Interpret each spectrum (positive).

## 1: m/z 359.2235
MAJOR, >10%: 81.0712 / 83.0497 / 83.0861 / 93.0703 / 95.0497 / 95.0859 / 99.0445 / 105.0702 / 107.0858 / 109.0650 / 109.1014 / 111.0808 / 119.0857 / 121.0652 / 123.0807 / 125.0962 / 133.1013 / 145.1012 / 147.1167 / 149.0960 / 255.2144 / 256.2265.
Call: Likely formula C22H30O4 ([M+H]+, ion C22H31O4+). RT 3.3 min.
Peak formulas, by exact mass: 83.0497 = C5H7O+; 83.0861 = C6H11+; 93.0703 = C7H9+; 95.0497 = C6H7O+; 95.0859 = C7H11+; 99.0445 = C5H7O2+; 105.0702 = C8H9+; 107.0858 = C8H11+; 109.0650 = C7H9O+; 109.1014 = C8H13+; 111.0808 = C7H11O+; 119.0857 = C9H11+; 121.0652 = C8H9O+; 125.0962 = C8H13O+; 133.1013 = C10H13+; 145.1012 = C11H13+; 147.1167 = C11H15+; 149.0960 = C10H13O+

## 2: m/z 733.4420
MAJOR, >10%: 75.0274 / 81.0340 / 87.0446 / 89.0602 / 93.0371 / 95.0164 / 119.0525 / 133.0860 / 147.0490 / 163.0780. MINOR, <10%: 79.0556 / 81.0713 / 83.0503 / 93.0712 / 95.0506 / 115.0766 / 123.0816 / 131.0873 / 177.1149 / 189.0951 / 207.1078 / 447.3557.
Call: Small ions: 133.0860 C6H13O3+, 89.0602 C4H9O2+, 87.0446 C4H7O2+, 81.0340 C5H5O+. RT 3.4 min.

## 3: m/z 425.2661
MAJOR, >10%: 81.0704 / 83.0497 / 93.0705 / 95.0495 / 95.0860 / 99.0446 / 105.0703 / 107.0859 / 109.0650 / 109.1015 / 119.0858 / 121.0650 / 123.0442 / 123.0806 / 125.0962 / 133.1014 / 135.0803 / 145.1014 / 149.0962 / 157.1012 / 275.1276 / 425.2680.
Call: Tentative composition C25H38NaO4+. RT 3.5 min.
Peak formulas, by exact mass: 81.0704 = C6H9+; 83.0497 = C5H7O+; 93.0705 = C7H9+; 95.0495 = C6H7O+; 95.0860 = C7H11+; 99.0446 = C5H7O2+; 105.0703 = C8H9+; 107.0859 = C8H11+; 109.0650 = C7H9O+; 109.1015 = C8H13+; 119.0858 = C9H11+; 121.0650 = C8H9O+; 123.0442 = C7H7O2+; 125.0962 = C8H13O+; 133.1014 = C10H13+; 145.1014 = C11H13+; 149.0962 = C10H13O+; 157.1012 = C12H13+; 275.1276 = C16H19O4+ (loss of C9H19Na); 425.2680 = C25H38NaO4+ precursor

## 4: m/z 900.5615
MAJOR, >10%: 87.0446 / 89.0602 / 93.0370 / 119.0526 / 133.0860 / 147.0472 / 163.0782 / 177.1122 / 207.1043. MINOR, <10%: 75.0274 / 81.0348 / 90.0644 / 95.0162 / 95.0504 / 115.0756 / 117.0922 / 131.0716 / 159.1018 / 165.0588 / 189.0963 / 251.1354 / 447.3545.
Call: Small ions: 159.1018 C8H15O3+, 133.0860 C6H13O3+, 115.0756 C6H11O2+, 89.0602 C4H9O2+, 87.0446 C4H7O2+. RT 3.5 min.

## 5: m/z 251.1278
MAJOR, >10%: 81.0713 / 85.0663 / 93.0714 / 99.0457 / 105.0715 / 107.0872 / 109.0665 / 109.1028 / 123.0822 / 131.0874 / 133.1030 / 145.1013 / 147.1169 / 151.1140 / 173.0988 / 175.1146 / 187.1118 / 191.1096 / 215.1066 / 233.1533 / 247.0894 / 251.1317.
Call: Tentative composition C14H19O4+. Possibly formed in the source. Much of the strong signal is not assigned to this ion. RT 3.5 min.

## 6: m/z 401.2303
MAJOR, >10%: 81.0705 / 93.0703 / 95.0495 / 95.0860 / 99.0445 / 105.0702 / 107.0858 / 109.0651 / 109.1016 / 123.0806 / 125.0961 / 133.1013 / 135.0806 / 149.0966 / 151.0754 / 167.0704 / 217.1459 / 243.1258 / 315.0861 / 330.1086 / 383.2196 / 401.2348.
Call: Precursor loses H2O to 383.2196. Small ions: 149.0966 C10H13O+, 133.1013 C10H13+, 125.0961 C8H13O+, 109.1016 C8H13+, 109.0651 C7H9O+, 107.0858 C8H11+, 105.0702 C8H9+, 99.0445 C5H7O2+, 95.0860 C7H11+, 95.0495 C6H7O+, 93.0703 C7H9+, 81.0705 C6H9+. RT 3.6 min.

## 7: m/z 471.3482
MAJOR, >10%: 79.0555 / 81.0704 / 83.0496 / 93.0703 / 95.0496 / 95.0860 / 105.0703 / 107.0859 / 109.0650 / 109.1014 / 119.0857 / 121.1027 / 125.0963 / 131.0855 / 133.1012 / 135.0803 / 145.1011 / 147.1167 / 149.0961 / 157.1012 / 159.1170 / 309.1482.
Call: Likely formula C30H46O4 ([M+H]+, ion C30H47O4+). RT 3.7 min.
Peak formulas, by exact mass: 81.0704 = C6H9+; 83.0496 = C5H7O+; 93.0703 = C7H9+; 95.0496 = C6H7O+; 95.0860 = C7H11+; 105.0703 = C8H9+; 107.0859 = C8H11+; 109.0650 = C7H9O+; 109.1014 = C8H13+; 119.0857 = C9H11+; 125.0963 = C8H13O+; 131.0855 = C10H11+; 133.1012 = C10H13+; 145.1011 = C11H13+; 147.1167 = C11H15+; 149.0961 = C10H13O+; 157.1012 = C12H13+; 159.1170 = C12H15+

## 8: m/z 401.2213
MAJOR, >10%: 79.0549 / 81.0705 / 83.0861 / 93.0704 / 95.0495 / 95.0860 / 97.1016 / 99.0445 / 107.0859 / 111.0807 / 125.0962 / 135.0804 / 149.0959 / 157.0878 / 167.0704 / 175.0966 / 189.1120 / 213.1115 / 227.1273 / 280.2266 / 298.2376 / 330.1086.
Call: Small ions: 125.0962 C8H13O+, 111.0807 C7H11O+, 107.0859 C8H11+, 99.0445 C5H7O2+, 97.1016 C7H13+, 95.0860 C7H11+, 95.0495 C6H7O+, 93.0704 C7H9+, 83.0861 C6H11+, 81.0705 C6H9+, 79.0549 C6H7+. Tentative formulas, best first: C18H33N4O4S+ (score 0.22, explains 92%). RT 3.7 min.

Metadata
Listed for the study as a whole: Homo sapiens, environmental samples
MS platform: Orbitrap (Q-Exactive)
Study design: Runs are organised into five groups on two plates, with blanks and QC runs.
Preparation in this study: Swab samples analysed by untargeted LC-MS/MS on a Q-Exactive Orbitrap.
This injection: material: swab
MassIVE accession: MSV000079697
